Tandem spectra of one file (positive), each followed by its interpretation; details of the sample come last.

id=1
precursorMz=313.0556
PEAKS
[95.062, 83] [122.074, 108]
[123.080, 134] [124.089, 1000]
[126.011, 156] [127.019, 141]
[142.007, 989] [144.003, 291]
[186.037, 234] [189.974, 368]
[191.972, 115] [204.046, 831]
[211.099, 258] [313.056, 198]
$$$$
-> Low-mass fragments fit 95.062 C5H7N2+. Formula: undetermined. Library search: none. Observed at 252 s.

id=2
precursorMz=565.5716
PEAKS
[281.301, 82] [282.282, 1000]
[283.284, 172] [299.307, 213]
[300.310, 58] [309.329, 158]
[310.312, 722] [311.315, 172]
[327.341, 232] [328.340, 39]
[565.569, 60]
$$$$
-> Likely N-[2-(hexadecanoylamino)ethyl]octadecanamide, CCCCCCCCCCCCCCCCCC(=O)NCCNC(=O)CCCCCCCCCCCCCCC or a close isomer (C36H72N2O2, [M+H]+). Likely class: Fatty Acyls. Confidence 0.73. Observed at 550 s.
Annotated peaks: m/z 565.569 C36H73N2O2+ precursor; m/z 310.312 C20H40NO+; m/z 309.329 C20H41N2+; m/z 299.307 C18H39N2O+; m/z 282.282 C18H36NO+
Structure candidates for C36H72N2O2 [M+H]+, most likely first: 0.73 N-[2-(hexadecanoylamino)ethyl]octadecanamide, CCCCCCCCCCCCCCCCCC(=O)NCCNC(=O)CCCCCCCCCCCCCCC; 0.27 other

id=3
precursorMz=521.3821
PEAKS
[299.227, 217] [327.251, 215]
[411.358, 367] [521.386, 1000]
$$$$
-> Likely formula C29H54O6 ([M+Na]+, ion C29H54NaO6+). Likely class: Glycerolipids. A better scan would help confirm this. Confidence 0.92. Observed at 646 s.
Annotated peaks: m/z 521.386 C29H54NaO6+ precursor; m/z 411.358 C27H48NaO+ loss of C2H6O5; m/z 327.251 C17H36NaO4+ loss of C12H18O2

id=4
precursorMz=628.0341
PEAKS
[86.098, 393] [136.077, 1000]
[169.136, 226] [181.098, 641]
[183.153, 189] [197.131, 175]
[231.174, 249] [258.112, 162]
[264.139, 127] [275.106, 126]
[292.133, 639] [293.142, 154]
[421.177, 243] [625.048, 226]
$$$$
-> Low-mass fragments fit 136.077 C8H10NO+. Commonly read as 136.077 (tyrosine immonium), though other structures fit. Formula: undetermined. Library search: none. Observed at 293 s.

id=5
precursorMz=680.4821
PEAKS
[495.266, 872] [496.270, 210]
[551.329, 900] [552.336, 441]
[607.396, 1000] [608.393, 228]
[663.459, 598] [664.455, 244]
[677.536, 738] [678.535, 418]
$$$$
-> Tentative composition C42H67NO4P+. Confidence 0.89. Observed at 710 s.
Annotated peaks: m/z 664.455 C41H63NO4P+ loss of CH4; m/z 663.459 C42H64O4P+ loss of NH3; m/z 607.396 C38H56O4P+ loss of C4H11N; m/z 551.329 C34H48O4P+ loss of C8H19N; m/z 495.266 C30H40O4P+ loss of C12H27N

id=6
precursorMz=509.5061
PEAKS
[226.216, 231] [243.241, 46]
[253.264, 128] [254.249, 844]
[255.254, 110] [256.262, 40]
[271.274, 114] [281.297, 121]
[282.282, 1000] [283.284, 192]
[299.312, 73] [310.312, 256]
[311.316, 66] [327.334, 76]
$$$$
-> Tentatively N-[2-(tetradecanoylamino)ethyl]hexadecanamide, CCCCCCCCCCCCCCCC(=O)NCCNC(=O)CCCCCCCCCCCCC or a related isomer (C32H64N2O2, [M+H]+). Likely class: Fatty Acyls. Confidence 0.50. Observed at 671 s.
Annotated peaks: m/z 310.312 C20H40NO+ loss of C12H25NO; m/z 282.282 C18H36NO+; m/z 281.297 C18H37N2+; m/z 271.274 C16H35N2O+; m/z 254.249 C16H32NO+; m/z 253.264 C16H33N2+; m/z 226.216 C14H28NO+
Structure candidates for C32H64N2O2 [M+H]+, most likely first: 0.50 N-[2-(tetradecanoylamino)ethyl]hexadecanamide, CCCCCCCCCCCCCCCC(=O)NCCNC(=O)CCCCCCCCCCCCC; 0.50 other

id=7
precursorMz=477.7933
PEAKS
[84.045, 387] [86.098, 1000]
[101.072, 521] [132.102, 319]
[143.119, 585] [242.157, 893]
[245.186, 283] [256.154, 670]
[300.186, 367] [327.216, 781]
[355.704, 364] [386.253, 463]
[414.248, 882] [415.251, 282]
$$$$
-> Low-mass fragments fit 143.119 C7H15N2O+, 101.072 C4H9N2O+, 86.098 C5H12N+, 84.045 C4H6NO+. Commonly read as 86.098 (leucine or isoleucine immonium), 84.045 (glutamate or glutamine fragment), though other structures fit. Formula: undetermined. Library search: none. Observed at 225 s.

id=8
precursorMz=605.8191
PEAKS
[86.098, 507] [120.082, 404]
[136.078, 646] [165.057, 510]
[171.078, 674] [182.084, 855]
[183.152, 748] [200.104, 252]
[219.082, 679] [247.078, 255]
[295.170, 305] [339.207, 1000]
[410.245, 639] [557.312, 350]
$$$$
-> Low-mass fragments fit 120.082 C8H10N+. Commonly read as 120.082 (phenylalanine immonium), though other structures fit. Formula: undetermined. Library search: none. Observed at 308 s.

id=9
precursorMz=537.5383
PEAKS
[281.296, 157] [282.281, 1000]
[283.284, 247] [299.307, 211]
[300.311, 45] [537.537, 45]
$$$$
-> Tentatively N-[2-(hexadecanoylamino)ethyl]hexadecanamide, CCCCCCCCCCCCCCCC(=O)NCCNC(=O)CCCCCCCCCCCCCCC or a related isomer (C34H68N2O2, [M+H]+). Likely class: Fatty Acyls. Confidence 0.68. Observed at 717 s.
Annotated peaks: m/z 537.537 C34H69N2O2+ precursor; m/z 299.307 C18H39N2O+; m/z 282.281 C18H36NO+; m/z 281.296 C18H37N2+
Structure candidates for C34H68N2O2 [M+H]+, most likely first: 0.68 N-[2-(hexadecanoylamino)ethyl]hexadecanamide, CCCCCCCCCCCCCCCC(=O)NCCNC(=O)CCCCCCCCCCCCCCC; 0.32 other

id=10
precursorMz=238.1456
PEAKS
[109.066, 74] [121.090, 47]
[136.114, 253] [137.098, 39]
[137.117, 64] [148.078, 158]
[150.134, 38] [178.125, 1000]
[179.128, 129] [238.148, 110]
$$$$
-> Tentative composition C13H20NO3+. A better scan would help confirm this. Some main peaks are unassigned, so the spectrum may be mixed. Observed at 323 s.

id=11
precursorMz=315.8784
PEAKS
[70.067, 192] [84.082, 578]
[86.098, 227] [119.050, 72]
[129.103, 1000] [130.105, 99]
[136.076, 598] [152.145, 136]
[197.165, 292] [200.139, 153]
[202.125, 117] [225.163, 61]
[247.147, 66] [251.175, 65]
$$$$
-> Low-mass fragments fit 84.082 C5H10N+. Commonly read as 84.082 (lysine or pipecolate immonium), though other structures fit. Formula: undetermined. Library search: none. Observed at 226 s.

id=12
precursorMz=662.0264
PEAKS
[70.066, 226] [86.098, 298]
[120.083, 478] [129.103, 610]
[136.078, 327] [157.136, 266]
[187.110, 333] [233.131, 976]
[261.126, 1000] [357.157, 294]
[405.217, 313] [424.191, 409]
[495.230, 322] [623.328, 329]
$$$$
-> Low-mass fragments fit 129.103 C6H13N2O+, 70.066 C4H8N+. Commonly read as 70.066 (proline immonium), though other structures fit. Formula: undetermined. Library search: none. Observed at 265 s.

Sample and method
Source given for the study: food metagenome
MS platform: maXis
Study design: Food and beverage samples from Italy, including plants, insects, dairy and processed foods, were profiled by untargeted LC-MS/MS after ethanol-water extraction. The design is a survey of many food types, with no treatment groups.
Material: ginger kefir
Extract: ethanol-water (19:1)
Method: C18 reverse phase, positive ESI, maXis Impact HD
Study: GFOP - Food - Italy - Italy plate2
